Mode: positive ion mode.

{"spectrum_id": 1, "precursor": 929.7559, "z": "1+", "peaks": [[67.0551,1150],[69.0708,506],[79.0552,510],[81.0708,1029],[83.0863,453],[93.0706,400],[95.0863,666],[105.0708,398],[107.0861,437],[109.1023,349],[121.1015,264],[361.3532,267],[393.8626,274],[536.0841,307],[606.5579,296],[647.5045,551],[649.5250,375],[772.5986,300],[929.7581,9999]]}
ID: Ion formula probably C59H102NaO6+. It comes off at 294 s.
Fragment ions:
- 929.7581: precursor
- 649.5250: C43H69O4+
- 647.5045: C41H68NaO4+
- 121.1015: C9H13+
- 109.1023: C8H13+
- 107.0861: C8H11+
- 105.0708: C8H9+
- 95.0863: C7H11+
- 93.0706: C7H9+
- 83.0863: C6H11+
- 81.0708: C6H9+
- 79.0552: C6H7+
- 69.0708: C5H9+
- 67.0551: C5H7+

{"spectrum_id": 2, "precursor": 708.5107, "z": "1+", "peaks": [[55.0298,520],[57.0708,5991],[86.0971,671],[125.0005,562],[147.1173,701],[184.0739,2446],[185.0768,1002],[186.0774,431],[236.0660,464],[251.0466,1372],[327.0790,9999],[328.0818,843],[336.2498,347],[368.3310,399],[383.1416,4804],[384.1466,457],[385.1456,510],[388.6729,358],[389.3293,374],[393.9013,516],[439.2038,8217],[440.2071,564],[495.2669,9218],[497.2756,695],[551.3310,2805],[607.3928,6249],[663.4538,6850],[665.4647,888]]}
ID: Small ions: 147.1173 C11H15+, 86.0971 C5H12N+, 57.0708 C4H9+, 55.0298 C2H3N2+. It comes off at 298 s.

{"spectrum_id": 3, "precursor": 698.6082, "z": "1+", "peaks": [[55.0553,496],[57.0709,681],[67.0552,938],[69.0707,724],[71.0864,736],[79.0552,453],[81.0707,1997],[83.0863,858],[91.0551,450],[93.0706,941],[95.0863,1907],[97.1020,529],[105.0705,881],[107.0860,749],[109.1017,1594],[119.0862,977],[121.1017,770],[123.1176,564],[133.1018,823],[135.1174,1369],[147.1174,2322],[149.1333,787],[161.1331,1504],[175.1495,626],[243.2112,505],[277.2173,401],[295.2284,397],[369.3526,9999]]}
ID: Likely formula C45H76O4 ([M+NH4]+, ion C45H80NO4+). Likely class: Steroids and steroid derivatives. Estimated probability 0.90. It comes off at 293 s.
Fragment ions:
- 369.3526: C27H45+
- 277.2173: C18H29O2+
- 175.1495: C13H19+
- 161.1331: C12H17+
- 149.1333: C11H17+
- 147.1174: C11H15+
- 135.1174: C10H15+
- 133.1018: C10H13+
- 123.1176: C9H15+
- 121.1017: C9H13+
- 119.0862: C9H11+
- 109.1017: C8H13+
- 107.0860: C8H11+
- 105.0705: C8H9+
- 97.1020: C7H13+
- 95.0863: C7H11+
- 93.0706: C7H9+
- 91.0551: C7H7+
- 83.0863: C6H11+
- 81.0707: C6H9+
- 79.0552: C6H7+
- 71.0864: C5H11+
- 69.0707: C5H9+
- 67.0552: C5H7+
- 57.0709: C4H9+
- 55.0553: C4H7+

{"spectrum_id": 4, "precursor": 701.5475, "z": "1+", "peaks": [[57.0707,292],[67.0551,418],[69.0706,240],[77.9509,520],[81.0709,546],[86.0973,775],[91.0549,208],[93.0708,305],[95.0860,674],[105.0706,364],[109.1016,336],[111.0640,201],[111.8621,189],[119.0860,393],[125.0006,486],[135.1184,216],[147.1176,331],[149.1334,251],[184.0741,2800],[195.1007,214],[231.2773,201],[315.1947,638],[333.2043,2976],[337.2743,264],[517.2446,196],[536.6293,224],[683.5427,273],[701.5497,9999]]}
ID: Small ions: 149.1334 C11H17+, 147.1176 C11H15+, 119.0860 C9H11+, 109.1016 C8H13+, 105.0706 C8H9+, 95.0860 C7H11+, 93.0708 C7H9+, 91.0549 C7H7+, 86.0973 C5H12N+, 81.0709 C6H9+, 69.0706 C5H9+, 67.0551 C5H7+, 57.0707 C4H9+. It comes off at 332 s.

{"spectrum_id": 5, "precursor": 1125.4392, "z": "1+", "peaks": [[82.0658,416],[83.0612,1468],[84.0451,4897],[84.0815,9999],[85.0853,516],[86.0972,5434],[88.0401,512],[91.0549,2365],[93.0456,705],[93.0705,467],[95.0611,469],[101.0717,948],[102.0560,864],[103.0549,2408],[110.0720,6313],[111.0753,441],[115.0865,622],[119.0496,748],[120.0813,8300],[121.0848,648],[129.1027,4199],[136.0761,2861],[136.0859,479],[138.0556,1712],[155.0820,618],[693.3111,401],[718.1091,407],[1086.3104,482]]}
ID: Small ions: 138.0556 C7H8NO2+, 120.0813 C8H10N+, 110.0720 C5H8N3+, 103.0549 C8H7+, 102.0560 C4H8NO2+, 101.0717 C4H9N2O+, 93.0456 C5H5N2+, 91.0549 C7H7+, 88.0401 C3H6NO2+, 86.0972 C5H12N+, 84.0815 C5H10N+, 84.0451 C4H6NO+, 83.0612 C4H7N2+. Possible markers: 120.0813 (phenylalanine immonium), 110.0720 (histidine immonium), 91.0549 (benzyl or tropylium). It comes off at 361 s.

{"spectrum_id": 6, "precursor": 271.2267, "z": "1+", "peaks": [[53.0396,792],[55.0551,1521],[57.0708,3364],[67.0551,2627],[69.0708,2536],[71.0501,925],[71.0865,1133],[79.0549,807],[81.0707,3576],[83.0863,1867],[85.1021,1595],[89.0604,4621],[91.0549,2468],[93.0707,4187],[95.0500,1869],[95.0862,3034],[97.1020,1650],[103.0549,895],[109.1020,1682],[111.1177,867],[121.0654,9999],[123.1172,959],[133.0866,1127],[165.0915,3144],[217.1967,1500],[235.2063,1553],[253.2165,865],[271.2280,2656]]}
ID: Ion formula probably C16H31O3+. Estimated probability 0.88. It comes off at 180 s.
Fragment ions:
- 271.2280: precursor
- 235.2063: C16H27O+ (loss of 2 H2O)
- 217.1967: C16H25+ (loss of 3 H2O)
- 123.1172: C9H15+
- 121.0654: C8H9O+
- 111.1177: C8H15+
- 109.1020: C8H13+
- 103.0549: C8H7+
- 97.1020: C7H13+
- 95.0862: C7H11+
- 95.0500: C6H7O+
- 93.0707: C7H9+
- 91.0549: C7H7+
- 85.1021: C6H13+
- 83.0863: C6H11+
- 81.0707: C6H9+
- 79.0549: C6H7+
- 71.0865: C5H11+
- 71.0501: C4H7O+
- 69.0708: C5H9+
- 67.0551: C5H7+
- 57.0708: C4H9+
- 55.0551: C4H7+
- 53.0396: C4H5+

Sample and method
Instrument: Q Exactive Plus
Run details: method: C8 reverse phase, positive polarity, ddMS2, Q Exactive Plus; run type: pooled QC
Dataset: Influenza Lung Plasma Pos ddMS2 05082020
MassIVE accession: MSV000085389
